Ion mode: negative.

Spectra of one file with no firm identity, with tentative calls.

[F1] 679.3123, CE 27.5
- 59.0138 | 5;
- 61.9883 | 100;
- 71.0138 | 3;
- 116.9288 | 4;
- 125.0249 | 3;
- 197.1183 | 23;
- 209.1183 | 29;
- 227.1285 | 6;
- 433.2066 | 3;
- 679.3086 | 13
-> Formula candidates: C39H43N4O7- 0.10.

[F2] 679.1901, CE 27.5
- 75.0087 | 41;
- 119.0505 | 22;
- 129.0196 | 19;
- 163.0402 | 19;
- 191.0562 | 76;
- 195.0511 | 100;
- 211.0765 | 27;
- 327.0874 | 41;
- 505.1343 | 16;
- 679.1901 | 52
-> Fragments with one fitting formula: 129.0196 C5H5O4-, 75.0087 C2H3O3-.

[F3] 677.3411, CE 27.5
- 59.0137 | 13 = C2H3O2-;
- 61.9883 | 55;
- 71.0138 | 12 = C3H3O2-;
- 101.0247 | 7 = C4H5O3-;
- 171.1028 | 100 = C9H15O3-;
- 209.1183 | 89 = C12H17O3-;
- 210.1216 | 10;
- 227.1291 | 13 = C12H19O4-;
- 253.0930 | 8 = C9H17O8-;
- 271.0614 | 7 = C15H11O5-
-> Best ion formula, uncertain: C32H53O15-. (p = 0.81)

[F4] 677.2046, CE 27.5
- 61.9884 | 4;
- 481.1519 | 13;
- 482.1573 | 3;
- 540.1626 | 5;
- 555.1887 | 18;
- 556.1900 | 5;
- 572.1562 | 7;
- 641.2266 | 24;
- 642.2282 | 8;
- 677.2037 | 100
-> No annotation.

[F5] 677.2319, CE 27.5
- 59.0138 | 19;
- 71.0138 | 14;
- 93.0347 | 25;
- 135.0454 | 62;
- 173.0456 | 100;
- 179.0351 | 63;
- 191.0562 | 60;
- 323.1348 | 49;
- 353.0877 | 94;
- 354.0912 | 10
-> Fragments with one fitting formula: 93.0347 C6H5O-, 71.0138 C3H3O2-, 59.0138 C2H3O2-. Commonly read as 93.0347 (phenolate), though other structures fit.

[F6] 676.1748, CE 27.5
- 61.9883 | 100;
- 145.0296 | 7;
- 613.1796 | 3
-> Formula candidates: C27H34NO19- 0.48.

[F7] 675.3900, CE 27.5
- 78.9591 | 26 = O3P-;
- 152.9960 | 41 = C3H6O5P-;
- 183.1392 | 9 = C11H19O2-;
- 211.1339 | 100 = C12H19O3-;
- 212.1372 | 7;
- 253.2171 | 25 = C16H29O2-;
- 347.1259 | 5 = C15H24O7P-;
- 439.1735 | 92 = C18H32O10P-;
- 440.1775 | 11;
- 675.3898 | 40 = C34H60O11P- (precursor)
-> Best ion formula, uncertain: C34H60O11P-. (p = 0.51)

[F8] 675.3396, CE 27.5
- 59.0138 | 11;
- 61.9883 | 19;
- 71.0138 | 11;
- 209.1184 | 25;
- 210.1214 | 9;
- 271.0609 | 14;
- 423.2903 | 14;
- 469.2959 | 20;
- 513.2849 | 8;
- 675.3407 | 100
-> Formula candidates: C37H47N4O8- 0.11. Fragments with one fitting formula: 71.0138 C3H3O2-, 59.0138 C2H3O2-.

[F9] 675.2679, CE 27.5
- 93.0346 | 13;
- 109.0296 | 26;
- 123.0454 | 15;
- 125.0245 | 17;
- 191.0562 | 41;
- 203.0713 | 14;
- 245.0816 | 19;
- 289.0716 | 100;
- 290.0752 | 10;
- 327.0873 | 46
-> Fragments with one fitting formula: 125.0245 C6H5O3-, 123.0454 C7H7O2-, 109.0296 C6H5O2-, 93.0346 C6H5O-.

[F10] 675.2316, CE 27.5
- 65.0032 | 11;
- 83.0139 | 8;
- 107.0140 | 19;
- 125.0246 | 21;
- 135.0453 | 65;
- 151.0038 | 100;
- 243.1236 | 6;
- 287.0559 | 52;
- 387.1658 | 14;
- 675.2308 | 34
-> Fragments with one fitting formula: 125.0246 C6H5O3-, 83.0139 C4H3O2-.

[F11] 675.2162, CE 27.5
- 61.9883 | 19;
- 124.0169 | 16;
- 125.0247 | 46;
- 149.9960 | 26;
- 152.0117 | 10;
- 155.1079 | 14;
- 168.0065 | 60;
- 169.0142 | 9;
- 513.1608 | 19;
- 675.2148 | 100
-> Fragments with one fitting formula: 155.1079 C9H15O2-, 125.0247 C6H5O3-.

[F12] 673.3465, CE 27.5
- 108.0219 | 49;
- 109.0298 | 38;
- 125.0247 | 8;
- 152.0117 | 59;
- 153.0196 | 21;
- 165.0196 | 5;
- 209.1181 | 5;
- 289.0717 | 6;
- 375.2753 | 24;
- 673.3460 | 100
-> Fragments with one fitting formula: 125.0247 C6H5O3-, 109.0298 C6H5O2-.

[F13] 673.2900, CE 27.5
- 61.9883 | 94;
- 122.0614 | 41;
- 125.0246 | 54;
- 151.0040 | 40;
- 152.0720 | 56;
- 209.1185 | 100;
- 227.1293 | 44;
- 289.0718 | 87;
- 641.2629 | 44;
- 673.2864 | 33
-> Fragments with one fitting formula: 152.0720 C8H10NO2-, 125.0246 C6H5O3-, 122.0614 C7H8NO-.

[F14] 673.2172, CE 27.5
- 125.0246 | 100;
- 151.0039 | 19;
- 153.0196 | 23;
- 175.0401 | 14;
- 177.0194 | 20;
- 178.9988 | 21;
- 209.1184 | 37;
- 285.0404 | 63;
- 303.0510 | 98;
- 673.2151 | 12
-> Formula candidates: C26H41O20- 0.58. Assuming C26H41O20-: peaks explained: 303.0510 C15H11O7-, 285.0404 C15H9O6-, 209.1184 C12H17O3-, 177.0194 C9H5O4-, 175.0401 C10H7O3-, 153.0196 C7H5O4-, 125.0246 C6H5O3-.

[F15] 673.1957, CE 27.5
- 57.0345 | 15 = C3H5O-;
- 109.0297 | 17 = C6H5O2-;
- 125.0246 | 100 = C6H5O3-;
- 137.0246 | 34 = C7H5O3-;
- 165.0194 | 16 = C8H5O4-;
- 289.0716 | 32 = C15H13O6-;
- 383.1136 | 14 = C21H19O7-;
- 407.0771 | 35 = C22H15O8-;
- 425.0873 | 19 = C22H17O9-;
- 673.2000 | 25 = C36H33O13- (precursor)
-> Ion C36H33O13-, likely [M-H]- of C36H34O13; structure open. (p = 0.80)
